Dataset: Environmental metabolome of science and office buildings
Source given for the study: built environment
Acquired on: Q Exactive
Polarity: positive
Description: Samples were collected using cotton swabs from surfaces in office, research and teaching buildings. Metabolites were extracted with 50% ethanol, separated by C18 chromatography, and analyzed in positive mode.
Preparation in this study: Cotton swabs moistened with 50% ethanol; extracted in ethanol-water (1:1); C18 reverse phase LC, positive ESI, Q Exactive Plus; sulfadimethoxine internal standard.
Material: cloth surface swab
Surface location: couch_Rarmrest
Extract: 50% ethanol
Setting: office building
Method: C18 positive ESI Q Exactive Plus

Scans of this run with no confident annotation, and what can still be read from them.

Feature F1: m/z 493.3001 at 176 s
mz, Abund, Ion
85.029, 2, C4H5O2+
87.044, 2, C4H7O2+
107.049, 1, 
133.065, 2, C9H9O+
177.091, 1, 
211.076, 1, 
237.090, 1, 
265.152, 1, 
279.138, 7, 
295.133, 2, 
296.135, 1, 
297.148, 4, 
348.226, 1, 
379.268, 37, C18H36N4NaO3+
380.271, 4, 
407.263, 2, C19H36N4NaO4+
493.299, 100, C23H42N4NaO6+ (precursor)
Interpretation: Best ion formula, uncertain: C23H42N4NaO6+. Another ion of the same compound would help confirm this. (p = 0.68)

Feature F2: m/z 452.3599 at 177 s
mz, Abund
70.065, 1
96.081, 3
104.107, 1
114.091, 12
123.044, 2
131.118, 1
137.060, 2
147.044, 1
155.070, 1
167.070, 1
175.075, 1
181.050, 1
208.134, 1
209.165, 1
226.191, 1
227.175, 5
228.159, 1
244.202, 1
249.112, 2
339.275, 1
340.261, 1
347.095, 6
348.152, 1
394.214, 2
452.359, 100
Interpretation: Small ions: 167.070 C9H11O3+, 155.070 C8H11O3+, 137.060 C8H9O2+, 131.118 C6H15N2O+, 123.044 C7H7O2+, 114.091 C6H12NO+, 104.107 C5H14NO+, 96.081 C6H10N+, 70.065 C4H8N+.

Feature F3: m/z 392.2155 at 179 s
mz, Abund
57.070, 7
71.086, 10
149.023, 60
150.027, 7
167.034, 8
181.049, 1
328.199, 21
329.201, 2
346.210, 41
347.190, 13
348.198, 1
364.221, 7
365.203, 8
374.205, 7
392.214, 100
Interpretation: Ranked ion formulas (unconfirmed): C18H31N3NaO5+ 0.23. Mass differences fit H2O to 374.205, CO to 364.221, CH2O2 to 346.210, CH2O2 + H2O to 328.199. Small ions: 71.086 C5H11+, 57.070 C4H9+.
